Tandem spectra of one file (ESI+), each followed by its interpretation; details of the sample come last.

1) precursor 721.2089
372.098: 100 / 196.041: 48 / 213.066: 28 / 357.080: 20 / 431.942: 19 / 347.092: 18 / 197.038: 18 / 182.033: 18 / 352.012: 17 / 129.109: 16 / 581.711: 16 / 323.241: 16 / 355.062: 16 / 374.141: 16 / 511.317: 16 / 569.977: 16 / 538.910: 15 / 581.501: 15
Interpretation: Ion formula probably C32H38N6NaO8S2+. This scan alone may not settle the call. (p = 0.72). RT 194 s.

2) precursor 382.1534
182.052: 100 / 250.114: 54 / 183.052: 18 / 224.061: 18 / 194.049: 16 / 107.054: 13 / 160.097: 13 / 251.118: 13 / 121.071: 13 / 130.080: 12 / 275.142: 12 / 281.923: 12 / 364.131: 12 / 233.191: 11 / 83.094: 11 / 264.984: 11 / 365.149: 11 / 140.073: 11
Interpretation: Ion formula probably C16H24N5O4S+. RT 294 s.

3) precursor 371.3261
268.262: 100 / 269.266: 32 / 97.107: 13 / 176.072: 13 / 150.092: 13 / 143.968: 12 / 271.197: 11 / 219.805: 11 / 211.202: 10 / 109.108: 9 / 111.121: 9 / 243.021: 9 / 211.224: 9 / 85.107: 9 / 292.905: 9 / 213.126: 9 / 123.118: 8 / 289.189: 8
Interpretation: The ion is C21H43N2O3+. This scan alone may not settle the call. RT 366 s.

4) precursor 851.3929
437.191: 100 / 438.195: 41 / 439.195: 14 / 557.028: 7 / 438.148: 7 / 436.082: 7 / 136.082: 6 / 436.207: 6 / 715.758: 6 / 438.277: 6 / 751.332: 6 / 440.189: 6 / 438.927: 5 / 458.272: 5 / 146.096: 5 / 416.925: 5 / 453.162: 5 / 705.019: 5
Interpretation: Ion formula probably C48H60NaO12+. This scan alone may not settle the call. (p = 0.71). RT 369 s.

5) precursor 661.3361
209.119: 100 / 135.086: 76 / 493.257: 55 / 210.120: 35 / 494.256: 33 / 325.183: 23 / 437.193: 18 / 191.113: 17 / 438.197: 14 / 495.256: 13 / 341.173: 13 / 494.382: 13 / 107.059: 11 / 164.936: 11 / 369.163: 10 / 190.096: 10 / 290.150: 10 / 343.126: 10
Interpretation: Ion formula probably C39H49O9+. This scan alone may not settle the call. RT 373 s.

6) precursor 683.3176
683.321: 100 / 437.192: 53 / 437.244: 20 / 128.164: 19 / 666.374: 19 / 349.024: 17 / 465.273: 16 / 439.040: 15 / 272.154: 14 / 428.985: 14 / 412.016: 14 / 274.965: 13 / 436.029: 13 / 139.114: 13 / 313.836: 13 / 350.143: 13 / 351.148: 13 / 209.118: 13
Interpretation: Ion formula probably C39H48NaO9+. This ion alone may not settle the call. RT 373 s.

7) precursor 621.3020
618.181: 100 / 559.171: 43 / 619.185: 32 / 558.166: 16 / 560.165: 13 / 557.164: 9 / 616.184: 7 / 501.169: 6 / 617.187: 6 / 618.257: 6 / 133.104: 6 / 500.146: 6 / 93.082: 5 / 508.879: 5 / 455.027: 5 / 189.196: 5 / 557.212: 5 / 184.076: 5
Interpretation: Ion formula probably C34H46NaO9+. This scan alone may not settle the call. Much of the strong signal is not assigned to this ion. RT 389 s.

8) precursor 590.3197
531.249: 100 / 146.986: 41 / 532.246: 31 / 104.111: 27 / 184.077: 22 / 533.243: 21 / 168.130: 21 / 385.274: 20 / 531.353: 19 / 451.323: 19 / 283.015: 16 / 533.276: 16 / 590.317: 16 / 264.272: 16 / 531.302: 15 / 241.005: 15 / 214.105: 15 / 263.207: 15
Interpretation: Tentatively the lipid LPC 22:6 (C30H50NO7P, [M+Na]+). RT 397 s.

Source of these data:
Source: Mus musculus
Mass spectrometer: maXis
Study design: Metabolomes of organs from germ-free and specific pathogen free female mice were profiled to see how the microbiota shapes the chemistry of many body sites. Tissues were extracted with ethanol-water or methanol-water, with blanks and pooled mixes included.
Preparation in this study: Tissue and swab extracts in ethanol-water (9:1) or methanol-water (1:1) with sulfa drug internal standards; reverse phase C18 LC-MS, ESI positive, maXis impact HD QTOF.
This injection: health: healthy; method: extraction ethanol-water (9:1); C18 positive ESI; sex: female; extract: ethanol-water (9:1); genotype: germ free
Title: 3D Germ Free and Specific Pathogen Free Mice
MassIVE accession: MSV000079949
